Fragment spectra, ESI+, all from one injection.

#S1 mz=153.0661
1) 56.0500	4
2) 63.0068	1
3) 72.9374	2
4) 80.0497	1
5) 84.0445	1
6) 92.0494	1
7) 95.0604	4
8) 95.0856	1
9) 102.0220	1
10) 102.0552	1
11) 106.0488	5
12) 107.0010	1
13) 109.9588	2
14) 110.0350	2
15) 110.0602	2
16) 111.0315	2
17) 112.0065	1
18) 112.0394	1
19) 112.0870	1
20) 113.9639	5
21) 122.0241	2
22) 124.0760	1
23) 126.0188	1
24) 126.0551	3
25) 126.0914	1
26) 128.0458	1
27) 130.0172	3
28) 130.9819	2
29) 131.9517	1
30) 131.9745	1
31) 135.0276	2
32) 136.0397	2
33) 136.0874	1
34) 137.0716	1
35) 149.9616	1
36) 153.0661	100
Ion C7H9N2O2+, likely [M+H]+ of C7H8N2O2; structure open. Retention 25 s.

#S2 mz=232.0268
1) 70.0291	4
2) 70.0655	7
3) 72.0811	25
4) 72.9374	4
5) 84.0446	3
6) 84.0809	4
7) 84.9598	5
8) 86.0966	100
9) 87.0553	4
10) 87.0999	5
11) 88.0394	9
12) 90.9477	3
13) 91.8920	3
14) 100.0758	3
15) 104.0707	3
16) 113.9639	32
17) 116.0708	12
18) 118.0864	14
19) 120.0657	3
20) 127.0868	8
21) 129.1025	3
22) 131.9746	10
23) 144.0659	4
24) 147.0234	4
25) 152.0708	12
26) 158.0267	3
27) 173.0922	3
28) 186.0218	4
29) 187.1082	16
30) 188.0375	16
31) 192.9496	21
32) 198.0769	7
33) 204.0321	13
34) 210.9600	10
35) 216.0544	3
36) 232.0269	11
Losses from the precursor: CO to 204.0321, CO2 to 188.0375, SO3 to 152.0708. Low-mass fragments fit 152.0708 C8H10NO2+, 88.0394 C3H6NO2+, 70.0655 C4H8N+. Retention 25 s.

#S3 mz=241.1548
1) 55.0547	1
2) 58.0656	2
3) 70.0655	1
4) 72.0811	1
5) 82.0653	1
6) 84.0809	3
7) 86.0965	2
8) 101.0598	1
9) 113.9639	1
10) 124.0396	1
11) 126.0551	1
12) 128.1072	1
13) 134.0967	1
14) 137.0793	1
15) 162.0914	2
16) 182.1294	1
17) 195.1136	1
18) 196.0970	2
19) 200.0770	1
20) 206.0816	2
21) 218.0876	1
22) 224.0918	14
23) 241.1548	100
Best ion formula, uncertain: C12H21N2O3+. This scan alone may not settle the call. Retention 26 s.

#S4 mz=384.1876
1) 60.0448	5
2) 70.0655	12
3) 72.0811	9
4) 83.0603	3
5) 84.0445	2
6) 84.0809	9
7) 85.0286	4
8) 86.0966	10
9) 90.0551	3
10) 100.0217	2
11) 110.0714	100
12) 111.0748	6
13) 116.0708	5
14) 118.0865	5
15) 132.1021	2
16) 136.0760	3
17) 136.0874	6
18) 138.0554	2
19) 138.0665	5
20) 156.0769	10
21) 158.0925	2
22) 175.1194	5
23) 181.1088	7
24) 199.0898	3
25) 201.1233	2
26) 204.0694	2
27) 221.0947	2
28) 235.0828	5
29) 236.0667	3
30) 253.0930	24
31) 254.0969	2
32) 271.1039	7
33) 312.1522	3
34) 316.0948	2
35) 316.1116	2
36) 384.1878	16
Ion C16H26N5O6+, likely [M+H]+ of C16H25N5O6; structure open. Likely class: Polypeptides. Retention 27 s.
Structure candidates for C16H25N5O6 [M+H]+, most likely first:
- CC(C)CC(NC(=O)C(CC(=O)O)NC(=O)C(N)Cc1cnc[nH]1)C(=O)O, p=0.07
- CCC(C)C(NC(=O)C(CC(=O)O)NC(=O)C(N)Cc1cnc[nH]1)C(=O)O, p=0.06
- not listed, p=0.87
Annotated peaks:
- m/z 384.1878 C16H26N5O6+ (precursor)
- m/z 271.1039 C10H15N4O5+
- m/z 253.0930 C10H13N4O4+
- m/z 235.0828 C10H11N4O3+
- m/z 181.1088 C8H13N4O+
- m/z 175.1194 C6H15N4O2+
- m/z 156.0769 C6H10N3O2+
- m/z 138.0665 C6H8N3O+
- m/z 136.0874 C7H10N3+
- m/z 118.0865 C5H12NO2+
- m/z 116.0708 C5H10NO2+
- m/z 110.0714 C5H8N3+
- m/z 86.0966 C5H12N+
- m/z 85.0286 C4H5O2+
- m/z 84.0809 C5H10N+
- m/z 72.0811 C4H10N+
- m/z 70.0655 C4H8N+
- m/z 60.0448 C2H6NO+

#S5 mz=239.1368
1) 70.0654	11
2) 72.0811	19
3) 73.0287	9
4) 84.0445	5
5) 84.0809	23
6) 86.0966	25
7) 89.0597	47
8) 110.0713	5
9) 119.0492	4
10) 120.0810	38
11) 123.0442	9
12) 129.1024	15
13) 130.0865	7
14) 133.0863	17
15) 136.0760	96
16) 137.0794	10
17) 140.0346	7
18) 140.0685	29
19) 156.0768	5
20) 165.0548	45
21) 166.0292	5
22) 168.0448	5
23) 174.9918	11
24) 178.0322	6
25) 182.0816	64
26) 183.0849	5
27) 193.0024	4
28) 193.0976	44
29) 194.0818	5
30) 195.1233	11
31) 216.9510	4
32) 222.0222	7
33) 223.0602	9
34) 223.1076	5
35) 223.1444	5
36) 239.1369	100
Best ion formula, uncertain: C10H20N2NaO3+. Retention 28 s.
Annotated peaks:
- m/z 239.1369 C10H20N2NaO3+ (precursor)
- m/z 140.0685 C5H11NNaO2+ (C5H9NO lost)
- m/z 136.0760 C8H10NO+
- m/z 133.0863 C6H13O3+
- m/z 130.0865 C6H12NO2+
- m/z 129.1024 C6H13N2O+
- m/z 123.0442 C7H7O2+
- m/z 120.0810 C8H10N+
- m/z 119.0492 C8H7O+
- m/z 89.0597 C4H9O2+
- m/z 86.0966 C5H12N+
- m/z 84.0809 C5H10N+
- m/z 84.0445 C4H6NO+
- m/z 73.0287 C3H5O2+
- m/z 72.0811 C4H10N+
- m/z 70.0654 C4H8N+

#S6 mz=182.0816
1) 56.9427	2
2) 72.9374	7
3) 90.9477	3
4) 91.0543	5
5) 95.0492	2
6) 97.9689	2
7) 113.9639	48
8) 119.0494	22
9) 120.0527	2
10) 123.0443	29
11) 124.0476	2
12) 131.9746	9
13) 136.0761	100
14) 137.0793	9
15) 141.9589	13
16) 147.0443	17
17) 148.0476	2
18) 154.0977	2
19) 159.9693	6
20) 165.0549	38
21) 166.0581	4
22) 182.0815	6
[M+H]+ of C9H11NO3; probably Tyrosine, NC(Cc1ccc(O)cc1)C(=O)O or a near isomer. Likely class: Carboxylic acids and derivatives. Retention 28 s.
Structure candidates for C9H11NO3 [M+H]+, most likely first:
- Tyrosine, NC(Cc1ccc(O)cc1)C(=O)O, p=0.47
- not listed, p=0.53
Annotated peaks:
- m/z 182.0815 C9H12NO3+ (precursor)
- m/z 165.0549 C9H9O3+ (NH3 lost)
- m/z 147.0443 C9H7O2+ (H2O + NH3 lost)
- m/z 136.0761 C8H10NO+ (CH2O2 lost)
- m/z 123.0443 C7H7O2+ (C2H5NO lost)
- m/z 119.0494 C8H7O+ (CH5NO2 lost)
- m/z 91.0543 C7H7+ (C2H5NO3 lost)

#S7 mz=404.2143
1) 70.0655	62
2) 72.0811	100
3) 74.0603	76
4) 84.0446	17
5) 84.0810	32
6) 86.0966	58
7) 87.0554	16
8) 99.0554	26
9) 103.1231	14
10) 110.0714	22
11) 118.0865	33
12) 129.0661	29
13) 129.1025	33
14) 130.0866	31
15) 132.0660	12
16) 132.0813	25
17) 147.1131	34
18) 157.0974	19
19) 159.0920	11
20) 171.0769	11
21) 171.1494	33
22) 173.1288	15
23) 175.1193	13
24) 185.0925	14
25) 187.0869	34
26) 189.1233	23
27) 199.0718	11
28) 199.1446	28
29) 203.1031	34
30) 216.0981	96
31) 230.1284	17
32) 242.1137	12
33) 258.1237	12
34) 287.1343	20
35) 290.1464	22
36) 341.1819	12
Ion C16H30N5O7+, likely [M+H]+ of C16H29N5O7; structure open. Likely class: Polypeptides. This scan alone may not settle the call. Retention 29 s.
Structure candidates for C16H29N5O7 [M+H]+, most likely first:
- CCC(C)C(NC(=O)C(N)CC(=O)O)C(=O)NC(CCCNC(N)=O)C(=O)O (in silico), p=0.10
- CC(C)CC(NC(=O)C(N)CC(=O)O)C(=O)NC(CCCNC(N)=O)C(=O)O (in silico), p=0.03
- not listed, p=0.87
Annotated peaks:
- m/z 341.1819 C15H25N4O5+ (CH5NO2 lost)
- m/z 290.1464 C10H20N5O5+
- m/z 258.1237 C14H16N3O2+
- m/z 242.1137 C10H16N3O4+
- m/z 230.1284 C13H16N3O+
- m/z 216.0981 C8H14N3O4+
- m/z 203.1031 C8H15N2O4+
- m/z 199.1446 C10H19N2O2+
- m/z 199.0718 C8H11N2O4+
- m/z 189.1233 C8H17N2O3+
- m/z 187.0869 C11H11N2O+
- m/z 185.0925 C8H13N2O3+
- m/z 175.1193 C6H15N4O2+
- m/z 173.1288 C8H17N2O2+
- m/z 171.1494 C9H19N2O+
- m/z 171.0769 C7H11N2O3+
- m/z 159.0920 C10H11N2+
- m/z 157.0974 C7H13N2O2+
- m/z 147.1131 C6H15N2O2+
- m/z 132.0813 C9H10N+
- m/z 132.0660 C5H10NO3+
- m/z 130.0866 C6H12NO2+
- m/z 129.1025 C6H13N2O+
- m/z 129.0661 C5H9N2O2+
- m/z 118.0865 C5H12NO2+
- m/z 110.0714 C5H8N3+
- m/z 103.1231 C5H15N2+
- m/z 99.0554 C4H7N2O+
- m/z 87.0554 C3H7N2O+
- m/z 86.0966 C5H12N+
- m/z 84.0810 C5H10N+
- m/z 84.0446 C4H6NO+
- m/z 74.0603 C3H8NO+
- m/z 72.0811 C4H10N+
- m/z 70.0655 C4H8N+

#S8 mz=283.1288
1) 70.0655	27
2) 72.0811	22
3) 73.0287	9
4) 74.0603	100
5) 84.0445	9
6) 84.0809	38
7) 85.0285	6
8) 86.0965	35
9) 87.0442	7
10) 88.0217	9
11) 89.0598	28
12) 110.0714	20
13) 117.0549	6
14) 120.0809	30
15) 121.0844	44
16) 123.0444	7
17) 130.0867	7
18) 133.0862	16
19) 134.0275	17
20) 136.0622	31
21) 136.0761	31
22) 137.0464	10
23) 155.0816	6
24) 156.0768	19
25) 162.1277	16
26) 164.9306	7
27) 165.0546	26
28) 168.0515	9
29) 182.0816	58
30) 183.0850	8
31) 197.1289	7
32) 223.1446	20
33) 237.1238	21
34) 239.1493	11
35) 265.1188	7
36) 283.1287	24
[M+H]+ of C13H18N2O5; probably Thr-Tyr, CC(O)C(N)C(=O)NC(Cc1ccc(O)cc1)C(=O)O or a near isomer. Likely class: Carboxylic acids and derivatives. Retention 29 s.
Structure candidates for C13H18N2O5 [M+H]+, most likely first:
- Thr-Tyr, CC(O)C(N)C(=O)NC(Cc1ccc(O)cc1)C(=O)O, p=0.74
- not listed, p=0.26
Annotated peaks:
- m/z 283.1287 C13H19N2O5+ (precursor)
- m/z 265.1188 C13H17N2O4+ (H2O lost)
- m/z 237.1238 C12H17N2O3+ (CH2O2 lost)
- m/z 197.1289 C10H17N2O2+ (C3H2O3 lost)
- m/z 182.0816 C9H12NO3+
- m/z 165.0546 C9H9O3+
- m/z 162.1277 C11H16N+
- m/z 155.0816 C7H11N2O2+
- m/z 136.0761 C8H10NO+
- m/z 133.0862 C6H13O3+
- m/z 130.0867 C6H12NO2+
- m/z 123.0444 C7H7O2+
- m/z 120.0809 C8H10N+
- m/z 117.0549 C5H9O3+
- m/z 89.0598 C4H9O2+
- m/z 87.0442 C4H7O2+
- m/z 86.0965 C5H12N+
- m/z 85.0285 C4H5O2+
- m/z 84.0809 C5H10N+
- m/z 84.0445 C4H6NO+
- m/z 74.0603 C3H8NO+
- m/z 73.0287 C3H5O2+
- m/z 72.0811 C4H10N+
- m/z 70.0655 C4H8N+

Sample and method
Sample origin: Homo sapiens
Acquired on: Q Exactive
Preparation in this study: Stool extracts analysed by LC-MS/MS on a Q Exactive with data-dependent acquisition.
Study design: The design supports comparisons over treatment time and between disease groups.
Clinical group: Crohn's disease
Time: week 2
Material: feces
Data set: Untargeted Metabolomics Samples UCSD
MassIVE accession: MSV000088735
